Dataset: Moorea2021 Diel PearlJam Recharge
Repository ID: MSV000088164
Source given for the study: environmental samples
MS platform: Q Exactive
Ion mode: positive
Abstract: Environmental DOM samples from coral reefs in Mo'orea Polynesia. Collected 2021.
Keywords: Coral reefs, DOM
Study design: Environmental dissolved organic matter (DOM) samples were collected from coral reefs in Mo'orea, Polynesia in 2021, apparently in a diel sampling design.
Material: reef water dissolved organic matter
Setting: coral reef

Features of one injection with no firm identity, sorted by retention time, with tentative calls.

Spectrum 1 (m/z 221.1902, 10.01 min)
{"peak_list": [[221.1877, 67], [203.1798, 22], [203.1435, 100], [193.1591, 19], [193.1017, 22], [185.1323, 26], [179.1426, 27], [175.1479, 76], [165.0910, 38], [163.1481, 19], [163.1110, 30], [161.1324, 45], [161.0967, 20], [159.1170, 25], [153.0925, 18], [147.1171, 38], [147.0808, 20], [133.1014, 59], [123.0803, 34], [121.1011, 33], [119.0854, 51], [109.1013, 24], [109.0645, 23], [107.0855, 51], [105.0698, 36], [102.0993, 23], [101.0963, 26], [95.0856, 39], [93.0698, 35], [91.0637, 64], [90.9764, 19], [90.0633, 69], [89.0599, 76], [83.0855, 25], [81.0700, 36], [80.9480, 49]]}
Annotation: C15H25O+; most likely C15H24O as [M+H]+. No structure assigned.
Assigned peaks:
  81.0700 = C6H9+
  83.0855 = C6H11+
  93.0698 = C7H9+
  95.0856 = C7H11+
  101.0963 = C6H13O+
  105.0698 = C8H9+
  107.0855 = C8H11+
  109.0645 = C7H9O+
  109.1013 = C8H13+
  119.0854 = C9H11+
  121.1011 = C9H13+
  123.0803 = C8H11O+ (C7H14 lost)
  133.1014 = C10H13+ (C5H12O lost)
  147.1171 = C11H15+ (C4H10O lost)
  159.1170 = C12H15+ (C3H10O lost)
  161.1324 = C12H17+ (C3H8O lost)
  163.1110 = C11H15O+ (C4H10 lost)
  163.1481 = C12H19+ (C3H6O lost)
  175.1479 = C13H19+ (C2H6O lost)
  179.1426 = C12H19O+ (C3H6 lost)
  193.1591 = C13H21O+ (C2H4 lost)
  203.1798 = C15H23+ (H2O lost)
  221.1877 = C15H25O+ precursor

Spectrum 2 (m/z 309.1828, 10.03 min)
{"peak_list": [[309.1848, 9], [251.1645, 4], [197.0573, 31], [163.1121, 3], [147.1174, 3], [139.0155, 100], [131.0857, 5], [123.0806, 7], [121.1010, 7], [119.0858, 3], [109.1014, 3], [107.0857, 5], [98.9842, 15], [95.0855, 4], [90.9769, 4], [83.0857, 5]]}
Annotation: Tentative formulas, best first: C14H30O5P+ (90% of fragment height). Top candidate: [M+H]+ of C14H29O5P. Assuming C14H30O5P+: peaks explained: 197.0573 C6H14O5P+, 139.0155 C3H8O4P+, 131.0857 C10H11+, 123.0806 C8H11O+, 121.1010 C9H13+, 107.0857 C8H11+, 98.9842 H4O4P+, 95.0855 C7H11+, 83.0857 C6H11+.

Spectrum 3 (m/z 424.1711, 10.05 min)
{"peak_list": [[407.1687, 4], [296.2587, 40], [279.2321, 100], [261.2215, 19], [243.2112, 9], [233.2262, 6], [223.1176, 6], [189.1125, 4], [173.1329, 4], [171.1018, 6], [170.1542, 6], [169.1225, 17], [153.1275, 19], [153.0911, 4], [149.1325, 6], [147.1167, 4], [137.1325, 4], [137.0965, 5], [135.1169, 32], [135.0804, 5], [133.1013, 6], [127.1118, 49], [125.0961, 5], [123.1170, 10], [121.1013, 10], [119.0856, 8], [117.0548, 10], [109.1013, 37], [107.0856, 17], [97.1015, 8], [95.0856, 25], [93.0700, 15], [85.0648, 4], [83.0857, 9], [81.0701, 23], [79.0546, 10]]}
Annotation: Fragments with one fitting formula: 171.1018 C9H15O3+, 170.1542 C10H20NO+, 169.1225 C10H17O2+, 153.1275 C10H17O+, 149.1325 C11H17+, 137.0965 C9H13O+, 135.1169 C10H15+, 135.0804 C9H11O+, 133.1013 C10H13+, 127.1118 C8H15O+, 125.0961 C8H13O+, 123.1170 C9H15+, 121.1013 C9H13+, 119.0856 C9H11+, 117.0548 C5H9O3+, 109.1013 C8H13+, 107.0856 C8H11+, 97.1015 C7H13+, 95.0856 C7H11+, 93.0700 C7H9+, 83.0857 C6H11+, 81.0701 C6H9+, 79.0546 C6H7+.

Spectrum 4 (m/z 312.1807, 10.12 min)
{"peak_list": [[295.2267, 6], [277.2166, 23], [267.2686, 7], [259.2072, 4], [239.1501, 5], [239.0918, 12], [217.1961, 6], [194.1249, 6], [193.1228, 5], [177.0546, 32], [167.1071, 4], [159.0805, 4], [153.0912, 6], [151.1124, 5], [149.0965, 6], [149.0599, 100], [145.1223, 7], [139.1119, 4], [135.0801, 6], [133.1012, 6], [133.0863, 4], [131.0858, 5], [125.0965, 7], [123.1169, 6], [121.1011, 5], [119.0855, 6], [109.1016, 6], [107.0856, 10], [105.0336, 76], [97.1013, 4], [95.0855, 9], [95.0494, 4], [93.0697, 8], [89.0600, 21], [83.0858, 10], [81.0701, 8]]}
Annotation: Tentatively 2-(2-butoxyethoxy)ethyl 2-oxo-2-phenylacetate, CCCCOCCOCCOC(=O)C(=O)c1ccccc1 (C16H22O5, [M+NH4]+).
Assigned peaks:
  81.0701 = C6H9+
  83.0858 = C6H11+
  89.0600 = C4H9O2+
  93.0697 = C7H9+
  95.0494 = C6H7O+
  95.0855 = C7H11+
  105.0336 = C7H5O+
  107.0856 = C8H11+
  109.1016 = C8H13+
  119.0855 = C9H11+
  121.1011 = C9H13+
  123.1169 = C9H15+
  125.0965 = C8H13O+
  131.0858 = C10H11+
  133.1012 = C10H13+
  135.0801 = C9H11O+
  145.1223 = C8H17O2+
  149.0599 = C9H9O2+
  149.0965 = C10H13O+
  151.1124 = C10H15O+
  153.0912 = C9H13O2+
  159.0805 = C11H11O+
  193.1228 = C12H17O2+
  239.0918 = C12H15O5+ (C4H11N lost)
Candidates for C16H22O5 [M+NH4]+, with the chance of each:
  0.59 2-(2-butoxyethoxy)ethyl 2-oxo-2-phenylacetate, CCCCOCCOCCOC(=O)C(=O)c1ccccc1
  0.41 not listed

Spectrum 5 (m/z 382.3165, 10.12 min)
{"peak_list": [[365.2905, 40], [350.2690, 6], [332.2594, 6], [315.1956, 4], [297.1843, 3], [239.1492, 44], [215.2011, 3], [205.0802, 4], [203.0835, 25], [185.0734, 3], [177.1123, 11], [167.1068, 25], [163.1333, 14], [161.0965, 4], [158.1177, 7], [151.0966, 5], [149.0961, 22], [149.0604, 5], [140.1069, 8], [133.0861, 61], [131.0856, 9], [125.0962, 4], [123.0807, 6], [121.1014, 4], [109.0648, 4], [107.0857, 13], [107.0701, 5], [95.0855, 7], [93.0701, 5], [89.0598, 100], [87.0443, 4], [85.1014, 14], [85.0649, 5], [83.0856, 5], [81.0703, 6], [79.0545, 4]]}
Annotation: Tentatively 3,6,9,12,15-Pentaoxatetracosan-1-ol, CCCCCCCCCOCCOCCOCCOCCOCCO or a related isomer (C19H40O6, [M+NH4]+).
Assigned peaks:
  81.0703 = C6H9+
  83.0856 = C6H11+
  85.0649 = C5H9O+
  85.1014 = C6H13+
  87.0443 = C4H7O2+
  89.0598 = C4H9O2+
  93.0701 = C7H9+
  95.0855 = C7H11+
  107.0701 = C4H11O3+
  107.0857 = C8H11+
  121.1014 = C9H13+
  123.0807 = C8H11O+
  125.0962 = C8H13O+
  131.0856 = C10H11+
  133.0861 = C6H13O3+
  149.0961 = C10H13O+
  151.0966 = C6H15O4+
  158.1177 = C8H16NO2+
  163.1333 = C8H19O3+
  167.1068 = C10H15O2+
  177.1123 = C8H17O4+
  239.1492 = C10H23O6+
  365.2905 = C19H41O6+ (NH3 lost)
Candidates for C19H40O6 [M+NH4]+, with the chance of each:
  0.18 3,6,9,12,15-Pentaoxatetracosan-1-ol, CCCCCCCCCOCCOCCOCCOCCOCCO
  0.82 not listed

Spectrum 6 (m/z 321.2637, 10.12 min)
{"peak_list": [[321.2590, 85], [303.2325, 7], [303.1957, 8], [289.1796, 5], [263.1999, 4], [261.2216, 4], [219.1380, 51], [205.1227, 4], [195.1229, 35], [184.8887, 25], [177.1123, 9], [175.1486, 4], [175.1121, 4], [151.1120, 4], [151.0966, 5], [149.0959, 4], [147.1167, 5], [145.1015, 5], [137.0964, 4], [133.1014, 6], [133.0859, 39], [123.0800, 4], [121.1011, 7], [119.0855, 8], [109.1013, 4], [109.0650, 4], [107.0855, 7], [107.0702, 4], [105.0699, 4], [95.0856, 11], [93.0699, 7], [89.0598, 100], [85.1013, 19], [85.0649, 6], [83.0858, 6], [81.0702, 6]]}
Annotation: Fragments with one fitting formula: 151.0966 C6H15O4+, 133.0859 C6H13O3+, 121.1011 C9H13+, 119.0855 C9H11+, 107.0855 C8H11+, 95.0856 C7H11+, 93.0699 C7H9+, 89.0598 C4H9O2+, 85.1013 C6H13+, 85.0649 C5H9O+, 83.0858 C6H11+, 81.0702 C6H9+. Possible markers: 133.0859 (polyethylene glycol unit), 89.0598 (polyethylene glycol unit).

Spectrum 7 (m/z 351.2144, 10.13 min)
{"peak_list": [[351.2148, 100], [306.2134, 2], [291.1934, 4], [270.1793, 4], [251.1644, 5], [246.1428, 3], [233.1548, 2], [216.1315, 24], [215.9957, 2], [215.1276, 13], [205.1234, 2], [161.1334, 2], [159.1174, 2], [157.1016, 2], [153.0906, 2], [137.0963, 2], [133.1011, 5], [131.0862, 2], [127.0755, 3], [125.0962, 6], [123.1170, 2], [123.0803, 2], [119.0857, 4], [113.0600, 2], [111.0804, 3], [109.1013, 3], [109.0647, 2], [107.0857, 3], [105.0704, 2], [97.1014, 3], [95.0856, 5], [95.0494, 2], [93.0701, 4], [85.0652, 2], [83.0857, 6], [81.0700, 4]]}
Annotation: C18H32NaO5+; most likely C18H32O5 as [M+Na]+. No structure assigned. This ion alone may not settle the call.
Assigned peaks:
  81.0700 = C6H9+
  83.0857 = C6H11+
  85.0652 = C5H9O+
  93.0701 = C7H9+
  95.0494 = C6H7O+
  95.0856 = C7H11+
  97.1014 = C7H13+
  105.0704 = C8H9+
  107.0857 = C8H11+
  109.0647 = C7H9O+
  109.1013 = C8H13+
  111.0804 = C7H11O+
  113.0600 = C6H9O2+
  119.0857 = C9H11+
  123.0803 = C8H11O+
  123.1170 = C9H15+
  125.0962 = C8H13O+
  127.0755 = C7H11O2+
  131.0862 = C10H11+
  133.1011 = C10H13+
  137.0963 = C9H13O+
  153.0906 = C9H13O2+
  157.1016 = C12H13+
  159.1174 = C12H15+
  161.1334 = C12H17+
  215.1276 = C11H19O4+
  251.1644 = C15H23O3+
  291.1934 = C16H28NaO3+ (C2H4O2 lost)
  351.2148 = C18H32NaO5+ precursor

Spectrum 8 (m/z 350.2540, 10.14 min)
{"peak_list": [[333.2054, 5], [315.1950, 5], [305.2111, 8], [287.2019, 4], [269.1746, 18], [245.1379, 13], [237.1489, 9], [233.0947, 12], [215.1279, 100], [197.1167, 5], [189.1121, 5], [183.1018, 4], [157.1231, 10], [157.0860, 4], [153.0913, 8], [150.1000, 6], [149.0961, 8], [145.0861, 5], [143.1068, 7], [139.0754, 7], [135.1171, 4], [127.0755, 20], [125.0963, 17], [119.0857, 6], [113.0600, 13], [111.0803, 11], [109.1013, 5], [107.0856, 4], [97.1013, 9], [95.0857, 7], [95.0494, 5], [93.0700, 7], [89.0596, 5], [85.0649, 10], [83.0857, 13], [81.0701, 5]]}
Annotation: C17H36NO6+; most likely C17H32O6 as [M+NH4]+. No structure assigned.

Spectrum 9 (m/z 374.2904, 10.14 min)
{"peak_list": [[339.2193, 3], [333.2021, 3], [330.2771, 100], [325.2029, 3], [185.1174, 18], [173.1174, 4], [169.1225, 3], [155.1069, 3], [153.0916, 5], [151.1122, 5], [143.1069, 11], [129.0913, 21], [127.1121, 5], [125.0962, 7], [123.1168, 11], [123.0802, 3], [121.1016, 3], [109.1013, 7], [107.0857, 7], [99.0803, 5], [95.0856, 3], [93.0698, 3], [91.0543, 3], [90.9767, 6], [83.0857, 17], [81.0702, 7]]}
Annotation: Tentative composition C20H40NO5+.
Assigned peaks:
  81.0702 = C6H9+
  83.0857 = C6H11+
  99.0803 = C6H11O+
  107.0857 = C8H11+
  109.1013 = C8H13+
  123.1168 = C9H15+
  125.0962 = C8H13O+
  127.1121 = C8H15O+
  129.0913 = C7H13O2+
  143.1069 = C8H15O2+
  151.1122 = C10H15O+
  153.0916 = C9H13O2+
  185.1174 = C10H17O3+

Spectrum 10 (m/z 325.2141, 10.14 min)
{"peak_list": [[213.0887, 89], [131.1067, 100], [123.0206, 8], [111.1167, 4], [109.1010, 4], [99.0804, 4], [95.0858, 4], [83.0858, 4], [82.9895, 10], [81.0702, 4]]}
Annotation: Tentative composition C15H34O5P+.
Assigned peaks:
  81.0702 = C6H9+
  82.9895 = H4O3P+
  83.0858 = C6H11+
  123.0206 = C3H8O3P+
  131.1067 = C7H15O2+
  213.0887 = C7H18O5P+

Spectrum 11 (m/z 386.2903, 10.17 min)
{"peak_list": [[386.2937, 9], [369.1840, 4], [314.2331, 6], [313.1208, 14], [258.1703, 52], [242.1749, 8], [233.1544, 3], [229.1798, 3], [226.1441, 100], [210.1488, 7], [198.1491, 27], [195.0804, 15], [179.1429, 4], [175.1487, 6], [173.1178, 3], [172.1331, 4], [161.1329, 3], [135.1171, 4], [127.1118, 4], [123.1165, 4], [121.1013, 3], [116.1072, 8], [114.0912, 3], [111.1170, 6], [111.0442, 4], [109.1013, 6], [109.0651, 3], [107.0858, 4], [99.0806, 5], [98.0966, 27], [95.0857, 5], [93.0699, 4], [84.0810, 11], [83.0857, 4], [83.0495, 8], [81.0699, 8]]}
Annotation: C21H40NO5+; most likely C21H39NO5 as [M+H]+. No structure assigned.
Assigned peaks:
  81.0699 = C6H9+
  83.0495 = C5H7O+
  83.0857 = C6H11+
  84.0810 = C5H10N+
  93.0699 = C7H9+
  95.0857 = C7H11+
  98.0966 = C6H12N+
  99.0806 = C6H11O+
  107.0858 = C8H11+
  109.1013 = C8H13+
  111.0442 = C6H7O2+
  111.1170 = C8H15+
  116.1072 = C6H14NO+
  135.1171 = C10H15+
  172.1331 = C9H18NO2+
  175.1487 = C13H19+
  179.1429 = C12H19O+
  198.1491 = C11H20NO2+
  210.1488 = C12H20NO2+
  226.1441 = C12H20NO3+
  242.1749 = C13H24NO3+
  258.1703 = C13H24NO4+
  314.2331 = C17H32NO4+ (C4H8O lost)
  386.2937 = C21H40NO5+ precursor

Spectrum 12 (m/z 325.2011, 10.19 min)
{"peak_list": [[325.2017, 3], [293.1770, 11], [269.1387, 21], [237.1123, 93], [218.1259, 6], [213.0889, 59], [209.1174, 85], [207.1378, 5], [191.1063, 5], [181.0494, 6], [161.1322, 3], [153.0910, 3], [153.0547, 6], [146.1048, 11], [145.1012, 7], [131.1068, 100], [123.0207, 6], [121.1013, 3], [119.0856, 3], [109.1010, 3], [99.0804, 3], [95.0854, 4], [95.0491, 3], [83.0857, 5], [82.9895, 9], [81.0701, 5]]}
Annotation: C18H29O5+; most likely C18H28O5 as [M+H]+. No structure assigned.
Assigned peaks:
  81.0701 = C6H9+
  83.0857 = C6H11+
  95.0854 = C7H11+
  131.1068 = C7H15O2+
  145.1012 = C11H13+
  153.0547 = C8H9O3+
  181.0494 = C9H9O4+
  191.1063 = C12H15O2+
  207.1378 = C13H19O2+
  209.1174 = C12H17O3+
  237.1123 = C13H17O4+ (C5H12O lost)
  269.1387 = C14H21O5+ (C4H8 lost)
  325.2017 = C18H29O5+ precursor

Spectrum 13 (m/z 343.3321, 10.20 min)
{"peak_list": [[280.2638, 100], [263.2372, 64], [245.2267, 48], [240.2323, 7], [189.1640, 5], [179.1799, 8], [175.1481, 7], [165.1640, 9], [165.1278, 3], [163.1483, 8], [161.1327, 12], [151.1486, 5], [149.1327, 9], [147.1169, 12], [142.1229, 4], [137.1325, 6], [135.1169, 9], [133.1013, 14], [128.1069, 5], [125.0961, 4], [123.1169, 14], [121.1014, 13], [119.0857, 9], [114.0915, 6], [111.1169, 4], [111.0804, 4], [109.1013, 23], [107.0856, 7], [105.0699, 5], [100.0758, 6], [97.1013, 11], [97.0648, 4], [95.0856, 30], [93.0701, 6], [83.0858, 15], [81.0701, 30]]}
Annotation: Tentative formulas, best first: C20H43N2O2+ (83% of fragment height). Fragments with one fitting formula: 165.1640 C12H21+, 151.1486 C11H19+, 137.1325 C10H17+, 135.1169 C10H15+, 133.1013 C10H13+, 128.1069 C7H14NO+, 123.1169 C9H15+, 121.1014 C9H13+, 119.0857 C9H11+, 114.0915 C6H12NO+, 109.1013 C8H13+, 107.0856 C8H11+, 105.0699 C8H9+, 100.0758 C5H10NO+, 97.1013 C7H13+, 95.0856 C7H11+, 93.0701 C7H9+, 83.0858 C6H11+, 81.0701 C6H9+.

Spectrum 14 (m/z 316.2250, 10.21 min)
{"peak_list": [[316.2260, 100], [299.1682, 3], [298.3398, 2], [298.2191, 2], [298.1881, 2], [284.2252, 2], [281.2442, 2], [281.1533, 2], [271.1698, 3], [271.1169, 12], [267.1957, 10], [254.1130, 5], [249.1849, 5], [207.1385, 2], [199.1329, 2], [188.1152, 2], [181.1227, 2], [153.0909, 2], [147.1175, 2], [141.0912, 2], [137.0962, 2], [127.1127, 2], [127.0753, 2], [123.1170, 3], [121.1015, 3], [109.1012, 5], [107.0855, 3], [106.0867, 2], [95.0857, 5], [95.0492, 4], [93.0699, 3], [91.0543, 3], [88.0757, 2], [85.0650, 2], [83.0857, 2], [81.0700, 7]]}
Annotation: The ion is C18H31NNaO2+. This ion alone may not settle the call.
Assigned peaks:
  81.0700 = C6H9+
  83.0857 = C6H11+
  85.0650 = C5H9O+
  88.0757 = C4H10NO+
  91.0543 = C7H7+
  93.0699 = C7H9+
  95.0492 = C6H7O+
  95.0857 = C7H11+
  106.0867 = C4H12NO2+
  107.0855 = C8H11+
  109.1012 = C8H13+
  121.1015 = C9H13+
  123.1170 = C9H15+
  127.0753 = C7H11O2+
  127.1127 = C8H15O+
  137.0962 = C9H13O+
  141.0912 = C8H13O2+
  147.1175 = C11H15+
  153.0909 = C9H13O2+
  181.1227 = C11H17O2+
  199.1329 = C12H18NNa+•
  207.1385 = C13H19O2+
  249.1849 = C16H25O2+ (C2H6NNa lost)
  316.2260 = C18H31NNaO2+ precursor

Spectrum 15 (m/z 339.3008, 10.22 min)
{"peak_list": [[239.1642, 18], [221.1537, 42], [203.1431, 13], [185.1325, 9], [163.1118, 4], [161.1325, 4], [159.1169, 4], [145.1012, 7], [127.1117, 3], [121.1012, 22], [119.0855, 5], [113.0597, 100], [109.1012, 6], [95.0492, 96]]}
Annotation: Tentative composition C20H39N2O2+. This ion alone may not settle the call.
Assigned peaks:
  95.0492 = C6H7O+
  109.1012 = C8H13+
  113.0597 = C6H9O2+
  119.0855 = C9H11+
  121.1012 = C9H13+
  145.1012 = C11H13+
  159.1169 = C12H15+
  161.1325 = C12H17+
  185.1325 = C14H17+
